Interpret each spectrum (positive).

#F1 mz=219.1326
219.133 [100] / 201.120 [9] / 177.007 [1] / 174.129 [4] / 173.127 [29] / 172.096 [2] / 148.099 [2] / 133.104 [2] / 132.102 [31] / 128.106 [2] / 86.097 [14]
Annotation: [M+H]+ of C9H18N2O4; a weak lead is Serylleucine, CC(C)CC(NC(=O)C(N)CO)C(=O)O or something close to it. Retention 65 s.
Peak assignments: 86.097: C5H12N+; 128.106: C7H14NO+ (loss of C2H5NO3); 132.102: C6H14NO2+ (loss of C3H5NO2); 172.096: C8H14NO3+ (loss of CH5NO); 173.127: C8H17N2O2+ (loss of CH2O2); 219.133: C9H19N2O4+ (precursor)
Possible structures for C9H18N2O4 [M+H]+ (probability): Serylleucine, CC(C)CC(NC(=O)C(N)CO)C(=O)O: 70%; Ser-Ile, CCC(C)C(NC(=O)C(N)CO)C(=O)O: 5%; something else: 25%

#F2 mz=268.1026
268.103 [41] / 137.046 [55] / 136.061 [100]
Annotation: Likely Adenosine, Nc1ncnc2c1ncn2C1OC(CO)C(O)C1O (C10H13N5O4, [M+H]+). Likely class: Purine nucleosides. Retention 61 s.
Peak assignments: 136.061: C5H6N5+ protonated adenine; 137.046: C5H5N4O+; 268.103: C10H14N5O4+ (precursor)
Possible structures for C10H13N5O4 [M+H]+ (probability): Adenosine, Nc1ncnc2c1ncn2C1OC(CO)C(O)C1O: 83%; something else: 17%

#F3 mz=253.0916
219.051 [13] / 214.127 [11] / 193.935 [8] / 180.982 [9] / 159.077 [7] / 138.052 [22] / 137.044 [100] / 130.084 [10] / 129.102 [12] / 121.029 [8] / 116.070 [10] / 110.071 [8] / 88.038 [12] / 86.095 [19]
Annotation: Ion C10H13N4O4+, likely [M+H]+ of C10H12N4O4; structure open. This scan alone may not settle the call. Retention 83 s.
Peak assignments: 110.071: C5H8N3+; 116.070: C5H10NO2+; 121.029: C7H5O2+; 137.044: C5H5N4O+; 159.077: C6H11N2O3+ (loss of C4H2N2O); 219.051: C9H7N4O3+ (loss of CH6O)
Possible structures for C10H12N4O4 [M+H]+ (probability): Deoxyinosine, O=c1[nH]cnc2c1ncn2C1CC(O)C(CO)O1: 14%; something else: 86%

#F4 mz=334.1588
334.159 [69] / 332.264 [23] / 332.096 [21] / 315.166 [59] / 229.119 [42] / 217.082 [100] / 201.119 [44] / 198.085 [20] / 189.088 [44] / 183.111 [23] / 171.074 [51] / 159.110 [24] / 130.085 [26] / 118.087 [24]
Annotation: Best ion formula, uncertain: C13H24N3O7+. This scan alone may not settle the call. Retention 63 s.
Peak assignments: 118.087: C5H12NO2+; 130.085: C6H12NO2+; 171.074: C7H11N2O3+; 183.111: C9H15N2O2+; 198.085: C8H12N3O3+; 217.082: C8H13N2O5+; 229.119: C10H17N2O4+; 334.159: C13H24N3O7+ (precursor)
Possible structures for C13H23N3O7 [M+H]+ (probability): Ser-Glu-Val, CC(C)C(NC(=O)C(CCC(=O)O)NC(=O)C(N)CO)C(=O)O: 10%; Glu-Val-Ser, CC(C)C(NC(=O)C(N)CCC(=O)O)C(=O)NC(CO)C(=O)O: 6%; Glu-Ser-Val, CC(C)C(NC(=O)C(CO)NC(=O)C(N)CCC(=O)O)C(=O)O: 5%; something else: 79%

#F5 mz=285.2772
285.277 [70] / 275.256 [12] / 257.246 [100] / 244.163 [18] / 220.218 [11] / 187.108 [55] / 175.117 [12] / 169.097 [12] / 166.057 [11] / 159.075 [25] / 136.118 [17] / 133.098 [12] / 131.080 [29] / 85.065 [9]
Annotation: [M+H]+ of C18H36O2; a weak lead is ethyl hexadecanoate, CCCCCCCCCCCCCCCC(=O)OCC or something close to it. Retention 82 s.

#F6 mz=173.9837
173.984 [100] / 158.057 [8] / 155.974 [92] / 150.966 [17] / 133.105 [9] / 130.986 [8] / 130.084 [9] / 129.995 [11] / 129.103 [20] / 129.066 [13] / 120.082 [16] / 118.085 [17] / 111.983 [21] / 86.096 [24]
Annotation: Neutral losses: CO2 to 129.995. Tentative formulas, best first: C5H4NO4S+ (28% of fragment height). Retention 62 s.

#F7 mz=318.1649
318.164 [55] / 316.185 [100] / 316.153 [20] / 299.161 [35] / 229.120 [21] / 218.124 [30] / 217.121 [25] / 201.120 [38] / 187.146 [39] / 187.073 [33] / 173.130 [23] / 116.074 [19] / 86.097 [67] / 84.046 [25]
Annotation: Best ion formula, uncertain: C13H24N3O6+. This scan alone may not settle the call. Retention 62 s.

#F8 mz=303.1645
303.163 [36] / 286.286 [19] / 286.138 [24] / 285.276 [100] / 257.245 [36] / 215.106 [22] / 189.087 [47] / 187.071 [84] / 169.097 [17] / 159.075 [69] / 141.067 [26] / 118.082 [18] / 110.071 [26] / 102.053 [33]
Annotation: Neutral losses: NH3 to 286.138. Retention 59 s.

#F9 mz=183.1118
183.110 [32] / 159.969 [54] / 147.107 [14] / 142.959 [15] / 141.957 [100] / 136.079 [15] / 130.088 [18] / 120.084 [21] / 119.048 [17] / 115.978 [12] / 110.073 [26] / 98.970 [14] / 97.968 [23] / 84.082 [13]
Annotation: Best ion formula, uncertain: C9H15N2O2+. Another ion of the same compound would help confirm this. Much of the strong signal is not assigned to this ion. Retention 57 s.

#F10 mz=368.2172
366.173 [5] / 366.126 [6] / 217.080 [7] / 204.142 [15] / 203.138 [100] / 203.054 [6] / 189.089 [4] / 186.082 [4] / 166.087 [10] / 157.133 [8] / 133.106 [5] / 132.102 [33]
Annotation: Tentative formulas, best first: C18H30N3O5+ (64% of fragment height). Retention 73 s.

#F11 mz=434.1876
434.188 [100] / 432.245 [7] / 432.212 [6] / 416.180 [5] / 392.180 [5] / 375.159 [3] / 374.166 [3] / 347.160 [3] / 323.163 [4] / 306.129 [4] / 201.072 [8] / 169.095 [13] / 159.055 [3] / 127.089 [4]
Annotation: Ion C17H32N5O4S2+, likely [M+H]+ of C17H31N5O4S2; structure open. This scan alone may not settle the call. Retention 88 s.
Peak assignments: 159.055: C9H7N2O+; 201.072: C13H13S+; 374.166: C15H28N5O2S2+ (loss of C2H4O2); 392.180: C15H30N5O3S2+ (loss of C2H2O); 416.180: C17H30N5O3S2+ (loss of H2O); 434.188: C17H32N5O4S2+ (precursor)

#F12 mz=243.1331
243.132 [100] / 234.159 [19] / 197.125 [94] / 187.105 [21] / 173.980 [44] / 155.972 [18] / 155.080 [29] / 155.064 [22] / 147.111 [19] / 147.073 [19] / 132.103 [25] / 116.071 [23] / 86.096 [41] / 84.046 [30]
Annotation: Ion C11H19N2O4+, likely [M+H]+ of C11H18N2O4; structure open. Retention 85 s.

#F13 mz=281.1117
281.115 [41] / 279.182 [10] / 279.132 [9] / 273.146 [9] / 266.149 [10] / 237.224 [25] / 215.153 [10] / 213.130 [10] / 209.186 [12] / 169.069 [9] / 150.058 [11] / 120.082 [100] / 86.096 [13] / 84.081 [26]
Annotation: Best ion formula, uncertain: C13H17N2O5+. This scan alone may not settle the call. Retention 82 s.
Peak assignments: 84.081: C5H10N+; 86.096: C5H12N+; 120.082: C8H10N+; 281.115: C13H17N2O5+ (precursor)
Possible structures for C13H16N2O5 [M+H]+ (probability): H-phe-asp-oh, NC(Cc1ccccc1)C(=O)NC(CC(=O)O)C(=O)O: 27%; Asp-Phe, NC(CC(=O)O)C(=O)NC(Cc1ccccc1)C(=O)O: 6%; something else: 67%

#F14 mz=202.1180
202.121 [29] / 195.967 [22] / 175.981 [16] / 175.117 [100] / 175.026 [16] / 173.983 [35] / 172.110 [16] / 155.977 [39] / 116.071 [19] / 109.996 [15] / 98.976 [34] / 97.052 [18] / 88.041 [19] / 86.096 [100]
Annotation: Fragments with one fitting formula: 116.071 C5H10NO2+, 86.096 C5H12N+. Possible markers: 86.096 (leucine or isoleucine immonium). Retention 64 s.

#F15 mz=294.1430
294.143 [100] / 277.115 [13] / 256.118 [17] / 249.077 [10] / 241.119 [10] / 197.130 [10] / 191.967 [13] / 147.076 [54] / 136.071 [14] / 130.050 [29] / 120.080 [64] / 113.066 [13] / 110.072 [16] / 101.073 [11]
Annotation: [M+H]+ of C14H19N3O4; a weak lead is Phe-Gln, NC(=O)CCC(NC(=O)C(N)Cc1ccccc1)C(=O)O or something close to it. Likely class: Carboxylic acids and derivatives. Retention 80 s.
Peak assignments: 120.080: C8H10N+; 130.050: C5H8NO3+; 136.071: C3H10N3O3+; 147.076: C5H11N2O3+; 197.130: C10H17N2O2+ (loss of C4H3NO2); 241.119: C11H17N2O4+ (loss of C3H3N); 277.115: C14H17N2O4+ (loss of NH3); 294.143: C14H20N3O4+ (precursor)
Possible structures for C14H19N3O4 [M+H]+ (probability): Phe-Gln, NC(=O)CCC(NC(=O)C(N)Cc1ccccc1)C(=O)O: 34%; something else: 66%

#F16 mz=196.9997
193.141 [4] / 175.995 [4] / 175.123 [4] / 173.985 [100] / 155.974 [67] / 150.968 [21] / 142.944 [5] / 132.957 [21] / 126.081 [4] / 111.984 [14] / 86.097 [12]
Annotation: Reads as inorganic or metal-containing ion. Retention 86 s.

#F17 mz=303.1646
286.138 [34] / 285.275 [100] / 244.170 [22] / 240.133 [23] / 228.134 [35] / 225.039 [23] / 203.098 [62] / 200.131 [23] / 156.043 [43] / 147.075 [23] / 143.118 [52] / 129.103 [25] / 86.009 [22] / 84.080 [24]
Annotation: Neutral losses: NH3 to 286.138, C2H5NO2 to 228.134. Fragments with one fitting formula: 147.075 C5H11N2O3+, 129.103 C6H13N2O+, 84.080 C5H10N+. Possible markers: 84.080 (lysine or pipecolate immonium). Retention 84 s.

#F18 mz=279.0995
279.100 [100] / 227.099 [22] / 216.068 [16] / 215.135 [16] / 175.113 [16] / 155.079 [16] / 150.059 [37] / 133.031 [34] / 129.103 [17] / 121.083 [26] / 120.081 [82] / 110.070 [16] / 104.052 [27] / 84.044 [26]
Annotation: Likely gamma-Glutamylmethionine, CSCCC(NC(=O)CCC(N)C(=O)O)C(=O)O (C10H18N2O5S, [M+H]+). Likely class: Carboxylic acids and derivatives. This scan alone may not settle the call. Retention 78 s.
Peak assignments: 84.044: C4H6NO+; 104.052: C4H10NS+; 120.081: C8H10N+; 129.103: C6H13N2O+; 133.031: C5H9O2S+ (piece *C(CCSC)C(=O)O); 150.059: C5H12NO2S+ (piece *NC(CCSC)C(=O)O); 175.113: C9H19OS+; 216.068: C9H14NO3S+ (loss of CH5NO2); 279.100: C10H19N2O5S+ (precursor)
Possible structures for C10H18N2O5S [M+H]+ (probability): gamma-Glutamylmethionine, CSCCC(NC(=O)CCC(N)C(=O)O)C(=O)O: 73%; something else: 27%

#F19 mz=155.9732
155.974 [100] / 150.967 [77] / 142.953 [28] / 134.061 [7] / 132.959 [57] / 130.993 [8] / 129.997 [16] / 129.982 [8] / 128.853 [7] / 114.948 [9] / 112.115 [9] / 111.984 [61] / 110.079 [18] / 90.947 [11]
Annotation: Reads as inorganic or metal-containing ion. Retention 79 s.

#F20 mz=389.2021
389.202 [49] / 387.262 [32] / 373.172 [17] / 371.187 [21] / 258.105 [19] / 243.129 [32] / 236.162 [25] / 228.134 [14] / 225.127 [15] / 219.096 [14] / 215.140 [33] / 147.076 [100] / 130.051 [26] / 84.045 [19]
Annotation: Ion C16H29N4O7+, likely [M+H]+ of C16H28N4O7; structure open. This scan alone may not settle the call. Retention 78 s.
Peak assignments: 84.045: C4H6NO+; 147.076: C5H11N2O3+; 219.096: C8H15N2O5+; 228.134: C10H18N3O3+; 243.129: C6H19N4O6+; 258.105: C10H16N3O5+; 373.172: C15H25N4O7+ (loss of CH4); 389.202: C16H29N4O7+ (precursor)
Possible structures for C16H28N4O7 [M+H]+ (probability): Leu-Glu-Gln, CC(C)CC(N)C(=O)NC(CCC(=O)O)C(=O)NC(CCC(N)=O)C(=O)O: 10%; Ile-Glu-Gln, CCC(C)C(N)C(=O)NC(CCC(=O)O)C(=O)NC(CCC(N)=O)C(=O)O: 7%; something else: 83%

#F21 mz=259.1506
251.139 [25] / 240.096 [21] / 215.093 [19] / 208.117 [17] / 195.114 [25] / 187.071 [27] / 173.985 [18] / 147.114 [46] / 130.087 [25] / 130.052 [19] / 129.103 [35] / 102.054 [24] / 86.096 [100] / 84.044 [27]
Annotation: Fragments with one fitting formula: 130.087 C6H12NO2+, 86.096 C5H12N+, 84.044 C4H6NO+. Possible markers: 86.096 (leucine or isoleucine immonium), 84.044 (glutamate or glutamine fragment). Retention 63 s.

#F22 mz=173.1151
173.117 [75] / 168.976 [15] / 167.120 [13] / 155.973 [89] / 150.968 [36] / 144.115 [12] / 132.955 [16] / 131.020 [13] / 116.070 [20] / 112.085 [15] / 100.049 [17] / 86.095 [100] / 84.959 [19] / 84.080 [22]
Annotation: Fragments with one fitting formula: 116.070 C5H10NO2+, 100.049 C3H6N3O+. Retention 56 s.

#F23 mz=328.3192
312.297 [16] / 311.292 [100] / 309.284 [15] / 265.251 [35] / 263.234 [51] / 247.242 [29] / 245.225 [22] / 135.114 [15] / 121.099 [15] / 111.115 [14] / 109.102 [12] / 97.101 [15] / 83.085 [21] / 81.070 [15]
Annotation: Ion C20H42NO2+, likely [M+NH4]+ of C20H38O2; structure open. Retention 79 s.
Peak assignments: 81.070: C6H9+; 83.085: C6H11+; 97.101: C7H13+; 109.102: C8H13+; 111.115: C8H15+; 247.242: C18H31+ (loss of C2H11NO2); 265.251: C18H33O+ (loss of C2H9NO); 311.292: C20H39O2+ (loss of NH3)

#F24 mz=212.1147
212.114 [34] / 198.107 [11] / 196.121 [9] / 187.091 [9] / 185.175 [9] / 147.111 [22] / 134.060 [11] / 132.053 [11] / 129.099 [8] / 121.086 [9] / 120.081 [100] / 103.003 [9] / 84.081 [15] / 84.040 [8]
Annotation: Fragments with one fitting formula: 147.111 C6H15N2O2+, 84.081 C5H10N+. Retention 78 s.

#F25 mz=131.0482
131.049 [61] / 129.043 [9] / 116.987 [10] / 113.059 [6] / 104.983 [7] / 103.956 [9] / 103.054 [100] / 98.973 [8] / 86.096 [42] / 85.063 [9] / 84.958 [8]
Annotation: Neutral losses: CO to 103.054. Fragments with one fitting formula: 103.054 C8H7+. Retention 71 s.

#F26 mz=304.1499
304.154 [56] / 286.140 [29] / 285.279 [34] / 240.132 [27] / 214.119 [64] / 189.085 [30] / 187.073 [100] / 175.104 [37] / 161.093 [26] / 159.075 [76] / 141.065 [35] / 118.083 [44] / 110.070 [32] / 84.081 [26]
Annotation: Neutral losses: H2O to 286.140, CH2O2 + H2O to 240.132. Fragments with one fitting formula: 84.081 C5H10N+. Possible markers: 84.081 (lysine or pipecolate immonium). Retention 60 s.

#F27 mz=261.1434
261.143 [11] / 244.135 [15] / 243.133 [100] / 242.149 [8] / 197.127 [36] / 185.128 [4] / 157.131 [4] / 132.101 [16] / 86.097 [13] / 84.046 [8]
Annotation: [M+H]+ of C11H20N2O5; a weak lead is Glu-Leu, CC(C)CC(NC(=O)C(N)CCC(=O)O)C(=O)O or something close to it. Likely class: Carboxylic acids and derivatives. Retention 87 s.
Peak assignments: 84.046: C4H6NO+; 86.097: C5H12N+; 132.101: C6H14NO2+; 157.131: C8H17N2O+; 185.128: C9H17N2O2+ (loss of C2H4O3); 197.127: C10H17N2O2+ (loss of CH2O2 + H2O); 243.133: C11H19N2O4+ (loss of H2O); 261.143: C11H21N2O5+ (precursor)
Possible structures for C11H20N2O5 [M+H]+ (probability): Glu-Leu, CC(C)CC(NC(=O)C(N)CCC(=O)O)C(=O)O: 18%; glutamylisoleucine, CCC(C)C(NC(=O)C(N)CCC(=O)O)C(=O)O: 14%; gamma-Glutamylleucine, CC(C)CC(NC(=O)CCC(N)C(=O)O)C(=O)O: 5%; something else: 63%

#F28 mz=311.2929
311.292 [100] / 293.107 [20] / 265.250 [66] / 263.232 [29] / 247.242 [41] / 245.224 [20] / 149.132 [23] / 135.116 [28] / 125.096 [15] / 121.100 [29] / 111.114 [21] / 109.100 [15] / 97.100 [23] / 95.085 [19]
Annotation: Tentatively the lipid FA 18:1 ethyl ester (C20H38O2, [M+H]+). Retention 69 s.
Peak assignments: 95.085: C7H11+; 97.100: C7H13+; 109.100: C8H13+; 121.100: C9H13+; 125.096: C8H13O+; 135.116: C10H15+; 149.132: C11H17+; 245.224: C18H29+ (loss of C2H10O2); 247.242: C18H31+ (loss of C2H8O2); 265.250: C18H33O+ (loss of C2H6O); 311.292: C20H39O2+ (precursor)

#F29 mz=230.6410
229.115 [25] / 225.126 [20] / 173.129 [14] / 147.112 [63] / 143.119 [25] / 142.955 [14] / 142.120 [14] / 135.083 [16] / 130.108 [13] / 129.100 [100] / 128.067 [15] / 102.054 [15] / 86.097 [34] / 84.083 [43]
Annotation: No annotation. Retention 61 s.

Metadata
Sample origin: Mus musculus
MS platform: maXis
Preparation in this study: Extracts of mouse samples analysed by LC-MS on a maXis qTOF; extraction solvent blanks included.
Model: MUP-uPA
Genotype: wild type
Project: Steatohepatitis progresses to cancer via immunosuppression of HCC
